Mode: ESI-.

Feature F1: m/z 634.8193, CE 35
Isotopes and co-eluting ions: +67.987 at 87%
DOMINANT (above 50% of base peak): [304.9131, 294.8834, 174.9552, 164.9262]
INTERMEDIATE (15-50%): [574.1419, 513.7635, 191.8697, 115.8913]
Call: Likely inorganic or metal-containing ion. Estimated probability 0.80. tR 843 s.

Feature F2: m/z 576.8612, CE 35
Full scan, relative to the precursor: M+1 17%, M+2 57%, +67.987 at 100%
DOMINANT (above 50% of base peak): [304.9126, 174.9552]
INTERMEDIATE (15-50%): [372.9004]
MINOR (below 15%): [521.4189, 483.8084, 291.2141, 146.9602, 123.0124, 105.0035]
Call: Likely inorganic or metal-containing ion. Estimated probability 0.80. tR 841 s.

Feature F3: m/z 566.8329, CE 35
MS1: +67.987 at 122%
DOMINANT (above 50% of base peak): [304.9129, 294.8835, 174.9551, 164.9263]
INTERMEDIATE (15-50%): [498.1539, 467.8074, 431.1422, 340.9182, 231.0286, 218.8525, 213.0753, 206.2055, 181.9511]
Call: Likely inorganic or metal-containing ion. Estimated probability 0.80. tR 844 s.

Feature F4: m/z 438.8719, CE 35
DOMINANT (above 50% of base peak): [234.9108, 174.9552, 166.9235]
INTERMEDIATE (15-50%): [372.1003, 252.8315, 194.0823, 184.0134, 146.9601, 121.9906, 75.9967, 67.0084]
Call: Likely inorganic or metal-containing ion. A better scan would help confirm this. Estimated probability 0.78. The spectrum may be mixed. tR 843 s.

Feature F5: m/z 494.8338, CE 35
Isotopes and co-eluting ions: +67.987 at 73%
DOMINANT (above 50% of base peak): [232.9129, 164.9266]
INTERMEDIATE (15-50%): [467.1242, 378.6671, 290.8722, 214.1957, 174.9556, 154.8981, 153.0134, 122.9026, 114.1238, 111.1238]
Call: Likely inorganic or metal-containing ion. Estimated probability 0.80. tR 846 s.

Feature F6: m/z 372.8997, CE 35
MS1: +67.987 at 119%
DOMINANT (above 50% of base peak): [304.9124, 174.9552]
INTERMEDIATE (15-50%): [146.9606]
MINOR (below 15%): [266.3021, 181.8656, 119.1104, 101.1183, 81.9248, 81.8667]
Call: Likely inorganic or metal-containing ion. Estimated probability 0.80. tR 845 s.

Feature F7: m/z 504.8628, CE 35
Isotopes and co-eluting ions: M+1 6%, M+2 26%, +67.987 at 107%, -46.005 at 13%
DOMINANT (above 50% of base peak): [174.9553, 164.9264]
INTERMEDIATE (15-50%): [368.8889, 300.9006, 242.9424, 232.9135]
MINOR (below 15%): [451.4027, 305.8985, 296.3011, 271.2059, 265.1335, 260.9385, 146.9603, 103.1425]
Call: Likely inorganic or metal-containing ion. Estimated probability 0.80. tR 844 s.

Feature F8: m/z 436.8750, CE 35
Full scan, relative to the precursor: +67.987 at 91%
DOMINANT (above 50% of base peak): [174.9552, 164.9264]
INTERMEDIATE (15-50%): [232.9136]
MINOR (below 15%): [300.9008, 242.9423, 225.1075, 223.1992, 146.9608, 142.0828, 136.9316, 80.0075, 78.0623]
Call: Likely inorganic or metal-containing ion. Estimated probability 0.80. tR 844 s.

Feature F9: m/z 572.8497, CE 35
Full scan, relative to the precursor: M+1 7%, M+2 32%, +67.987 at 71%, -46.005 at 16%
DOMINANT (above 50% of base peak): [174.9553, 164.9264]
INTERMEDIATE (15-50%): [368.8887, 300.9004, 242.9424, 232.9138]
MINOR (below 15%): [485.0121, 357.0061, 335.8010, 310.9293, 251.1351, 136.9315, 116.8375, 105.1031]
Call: Likely inorganic or metal-containing ion. Estimated probability 0.80. tR 844 s.

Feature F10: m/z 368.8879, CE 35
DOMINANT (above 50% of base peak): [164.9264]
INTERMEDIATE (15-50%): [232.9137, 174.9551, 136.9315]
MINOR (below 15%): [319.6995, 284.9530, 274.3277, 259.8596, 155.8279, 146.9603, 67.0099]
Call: Likely inorganic or metal-containing ion. Estimated probability 0.80. The spectrum may be mixed. tR 846 s.

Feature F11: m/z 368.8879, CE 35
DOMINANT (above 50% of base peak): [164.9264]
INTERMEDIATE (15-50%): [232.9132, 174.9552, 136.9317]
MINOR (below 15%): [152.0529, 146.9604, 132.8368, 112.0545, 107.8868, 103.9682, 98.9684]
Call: Likely inorganic or metal-containing ion. Estimated probability 0.80. The spectrum may be mixed. tR 843 s.

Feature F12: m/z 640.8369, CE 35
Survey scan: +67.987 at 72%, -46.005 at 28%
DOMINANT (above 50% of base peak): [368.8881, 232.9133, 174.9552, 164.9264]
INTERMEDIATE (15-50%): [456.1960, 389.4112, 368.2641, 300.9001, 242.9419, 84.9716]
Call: Likely inorganic or metal-containing ion. Estimated probability 0.80. tR 845 s.

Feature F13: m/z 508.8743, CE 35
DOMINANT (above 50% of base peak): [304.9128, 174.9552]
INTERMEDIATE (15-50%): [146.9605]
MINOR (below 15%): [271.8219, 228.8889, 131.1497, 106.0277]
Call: Likely inorganic or metal-containing ion. Estimated probability 0.80. The spectrum may be mixed. tR 844 s.

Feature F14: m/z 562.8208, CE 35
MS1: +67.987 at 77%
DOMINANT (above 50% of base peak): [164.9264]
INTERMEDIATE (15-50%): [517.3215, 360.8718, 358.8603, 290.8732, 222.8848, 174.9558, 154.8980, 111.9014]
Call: Likely inorganic or metal-containing ion. Estimated probability 0.80. tR 843 s.

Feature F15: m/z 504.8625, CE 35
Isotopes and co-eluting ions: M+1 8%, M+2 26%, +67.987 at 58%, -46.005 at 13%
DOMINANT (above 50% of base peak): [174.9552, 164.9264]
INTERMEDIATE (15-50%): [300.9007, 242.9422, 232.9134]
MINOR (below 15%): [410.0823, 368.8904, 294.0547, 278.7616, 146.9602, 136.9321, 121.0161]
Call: Likely inorganic or metal-containing ion. Estimated probability 0.80. tR 847 s.

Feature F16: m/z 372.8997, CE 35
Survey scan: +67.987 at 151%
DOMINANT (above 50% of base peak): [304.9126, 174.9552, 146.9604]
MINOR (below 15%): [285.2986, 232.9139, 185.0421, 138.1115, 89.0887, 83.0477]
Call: Likely inorganic or metal-containing ion. Estimated probability 0.80. tR 842 s.

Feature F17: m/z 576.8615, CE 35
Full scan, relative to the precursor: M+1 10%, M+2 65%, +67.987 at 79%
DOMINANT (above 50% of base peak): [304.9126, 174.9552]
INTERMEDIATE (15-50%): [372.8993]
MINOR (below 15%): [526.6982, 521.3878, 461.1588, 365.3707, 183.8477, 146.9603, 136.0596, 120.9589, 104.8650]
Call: Likely inorganic or metal-containing ion. Estimated probability 0.80. tR 845 s.

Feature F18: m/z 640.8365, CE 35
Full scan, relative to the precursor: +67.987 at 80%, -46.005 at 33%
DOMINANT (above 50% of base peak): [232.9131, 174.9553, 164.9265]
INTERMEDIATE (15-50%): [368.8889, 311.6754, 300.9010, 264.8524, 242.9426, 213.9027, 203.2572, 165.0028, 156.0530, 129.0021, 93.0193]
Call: Likely inorganic or metal-containing ion. Estimated probability 0.80. tR 842 s.

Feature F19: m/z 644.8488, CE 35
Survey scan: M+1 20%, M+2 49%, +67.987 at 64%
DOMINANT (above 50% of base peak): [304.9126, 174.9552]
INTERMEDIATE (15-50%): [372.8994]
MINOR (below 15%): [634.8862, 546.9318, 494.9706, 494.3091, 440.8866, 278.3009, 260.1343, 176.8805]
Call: Likely inorganic or metal-containing ion. Estimated probability 0.80. tR 844 s.

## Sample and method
Source: Homo sapiens
Acquired on: Obitrap ID-X Tribrid
Study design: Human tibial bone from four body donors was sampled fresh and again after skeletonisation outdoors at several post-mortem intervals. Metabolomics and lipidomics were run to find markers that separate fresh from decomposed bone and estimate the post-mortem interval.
Time: 2-10 days (fresh, pre-placement)
Method: HILIC, negative ESI, metabolomics
Material: tibial bone
Decomposition stage: Fresh
Clinical group: deceased body donor
Dataset: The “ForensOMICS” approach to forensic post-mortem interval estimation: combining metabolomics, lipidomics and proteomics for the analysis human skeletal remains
